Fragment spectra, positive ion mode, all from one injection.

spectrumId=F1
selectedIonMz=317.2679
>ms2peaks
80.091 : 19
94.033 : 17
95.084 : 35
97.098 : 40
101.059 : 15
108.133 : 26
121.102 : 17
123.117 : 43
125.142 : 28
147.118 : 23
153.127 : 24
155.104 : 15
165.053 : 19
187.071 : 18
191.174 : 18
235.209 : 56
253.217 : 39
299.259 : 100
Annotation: C18H37O4+; most likely C18H36O4 as [M+H]+. No structure assigned. Retention 5.3 min.

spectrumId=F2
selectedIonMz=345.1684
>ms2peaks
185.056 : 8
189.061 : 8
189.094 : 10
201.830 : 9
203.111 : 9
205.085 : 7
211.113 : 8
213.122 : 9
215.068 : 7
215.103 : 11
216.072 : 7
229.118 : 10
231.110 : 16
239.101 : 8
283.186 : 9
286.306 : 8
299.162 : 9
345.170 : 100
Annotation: Composition C20H25O5+; not identified further. This scan alone may not settle the call. Retention 5.3 min.

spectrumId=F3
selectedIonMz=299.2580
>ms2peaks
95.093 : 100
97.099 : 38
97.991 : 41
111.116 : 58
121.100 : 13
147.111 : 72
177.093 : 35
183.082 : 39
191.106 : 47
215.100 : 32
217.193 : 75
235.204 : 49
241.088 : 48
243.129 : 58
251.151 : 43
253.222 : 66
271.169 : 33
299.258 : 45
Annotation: Ion formula probably C18H35O3+. Retention 5.3 min.

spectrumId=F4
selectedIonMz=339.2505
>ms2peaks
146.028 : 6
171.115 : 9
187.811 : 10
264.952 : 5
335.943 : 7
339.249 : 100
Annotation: Ion formula probably C18H36NaO4+. This ion alone may not settle the call. Retention 5.3 min.

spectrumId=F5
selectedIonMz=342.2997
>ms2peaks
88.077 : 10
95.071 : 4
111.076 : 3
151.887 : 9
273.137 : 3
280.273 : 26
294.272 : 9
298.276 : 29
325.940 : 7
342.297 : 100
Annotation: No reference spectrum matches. Tentative formulas, best first: C20H40NO3+ 0.63. If right, neutral C20H39NO3, [M+H]+. If C20H40NO3+: peaks explained: 298.276 C18H36NO2+, 88.077 C4H10NO+. Retention 5.4 min.

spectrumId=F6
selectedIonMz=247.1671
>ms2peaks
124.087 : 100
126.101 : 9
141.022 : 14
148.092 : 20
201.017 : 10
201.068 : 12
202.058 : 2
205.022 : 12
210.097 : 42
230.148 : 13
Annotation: Ion formula probably C16H23O2+. This scan alone may not settle the call. Much of the strong signal is not assigned to this ion. Retention 5.4 min.

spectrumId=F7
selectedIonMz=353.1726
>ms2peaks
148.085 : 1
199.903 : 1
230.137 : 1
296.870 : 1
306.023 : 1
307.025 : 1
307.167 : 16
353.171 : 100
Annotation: Ion formula probably C20H26NaO4+. Retention 5.4 min.
Fragment ions: 307.167: C19H24NaO2+; 353.171: precursor

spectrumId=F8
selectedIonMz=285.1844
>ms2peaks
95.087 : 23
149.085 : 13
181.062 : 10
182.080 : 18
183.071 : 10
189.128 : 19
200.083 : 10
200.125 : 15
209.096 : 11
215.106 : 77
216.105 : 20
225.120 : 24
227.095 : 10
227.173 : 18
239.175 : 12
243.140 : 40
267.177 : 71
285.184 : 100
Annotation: Composition C19H25O2+; not identified further. May be an in-source fragment. Retention 5.5 min.

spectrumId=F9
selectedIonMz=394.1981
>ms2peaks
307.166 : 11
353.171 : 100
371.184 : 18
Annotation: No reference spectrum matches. Tentative formulas, best first: C19H28N3O6+ 0.10. Retention 5.5 min.

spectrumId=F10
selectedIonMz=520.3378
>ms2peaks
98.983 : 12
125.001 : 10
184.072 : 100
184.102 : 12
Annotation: Likely the lipid LPC 18:2 (C26H50NO7P, [M+H]+). Retention 5.5 min.
Fragment ions: 98.983: H4O4P+; 125.001: C2H6O4P+; 184.072: C5H15NO4P+

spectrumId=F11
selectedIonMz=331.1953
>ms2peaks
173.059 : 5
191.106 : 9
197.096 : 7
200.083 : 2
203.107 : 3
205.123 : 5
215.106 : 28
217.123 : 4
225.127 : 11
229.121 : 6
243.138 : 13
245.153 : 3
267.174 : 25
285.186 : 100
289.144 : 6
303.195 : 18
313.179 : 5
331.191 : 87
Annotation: Probably not a sample metabolite as such: calcium adduct ion, CaC16H35O2S+. Retention 5.5 min.

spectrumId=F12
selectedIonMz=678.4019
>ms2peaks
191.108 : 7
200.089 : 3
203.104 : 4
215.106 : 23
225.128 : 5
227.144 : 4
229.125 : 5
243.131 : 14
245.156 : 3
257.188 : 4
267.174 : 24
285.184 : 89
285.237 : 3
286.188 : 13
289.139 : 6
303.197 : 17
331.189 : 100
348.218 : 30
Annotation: Tentatively Carnosol, CC(C)c1cc2c(c(O)c1O)C13CCCC(C)(C)C1CC2OC3=O or a related isomer (C20H26O4, [2M+NH4]+). Class: Prenol lipids. This ion alone may not settle the call. Retention 5.5 min.
Fragment ions: 215.106: C14H15O2+; 225.128: C16H17O+; 227.144: C16H19O+; 267.174: C19H23O+; 285.184: C19H25O2+; 331.189: C20H27O4+; 348.218: C20H30NO4+

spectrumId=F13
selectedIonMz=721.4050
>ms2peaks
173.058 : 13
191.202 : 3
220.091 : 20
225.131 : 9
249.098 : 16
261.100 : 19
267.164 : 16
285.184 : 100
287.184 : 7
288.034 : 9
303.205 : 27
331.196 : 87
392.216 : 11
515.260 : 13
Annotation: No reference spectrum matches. Formula: undetermined. Retention 5.6 min.

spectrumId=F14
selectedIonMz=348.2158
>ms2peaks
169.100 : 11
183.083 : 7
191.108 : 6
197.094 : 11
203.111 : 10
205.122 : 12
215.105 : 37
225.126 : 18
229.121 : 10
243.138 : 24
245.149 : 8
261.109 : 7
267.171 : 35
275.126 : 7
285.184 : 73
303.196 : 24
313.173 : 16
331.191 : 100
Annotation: [M+NH4]+ of C20H26O4; probably Carnosol, CC(C)c1cc2c(c(O)c1O)C13CCCC(C)(C)C1CC2OC3=O or a near isomer. Retention 5.6 min.
Structure candidates for C20H26O4 [M+NH4]+, most likely first: Carnosol, CC(C)c1cc2c(c(O)c1O)C13CCCC(C)(C)C1CC2OC3=O, p=0.48; CC(C)c1cc(O)c2c(c1O)C1CC3C(C)(C)CCCC23C(=O)O1, p=0.12; CC(C)c1c(O)cc2c(c1O)C1CC3C(C)(C)CCCC23C(=O)O1, p=0.05; other, p=0.35
Fragment ions: 169.100: C13H13+; 205.122: C13H17O2+; 215.105: C14H15O2+; 229.121: C15H17O2+; 243.138: C16H19O2+; 267.171: C19H23O+; 275.126: C16H19O4+; 285.184: C19H25O2+; 303.196: C19H27O3+; 331.191: C20H27O4+

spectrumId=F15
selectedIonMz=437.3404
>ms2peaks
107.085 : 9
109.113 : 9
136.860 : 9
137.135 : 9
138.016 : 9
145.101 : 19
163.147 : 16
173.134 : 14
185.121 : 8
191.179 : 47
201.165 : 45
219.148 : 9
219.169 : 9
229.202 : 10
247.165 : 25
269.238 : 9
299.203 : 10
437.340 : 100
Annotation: Ion formula probably C30H45O2+. Retention 5.6 min.

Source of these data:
Sample origin: Rosmarinus officinalis
MS platform: Maxis II qTOF
Sample metadata: material: flower; setting: plant zone 4; method: Maxis II qTOF
Title: Rosmarinus officinalis - Rosemary plant - 3D molecular cartography
Accession: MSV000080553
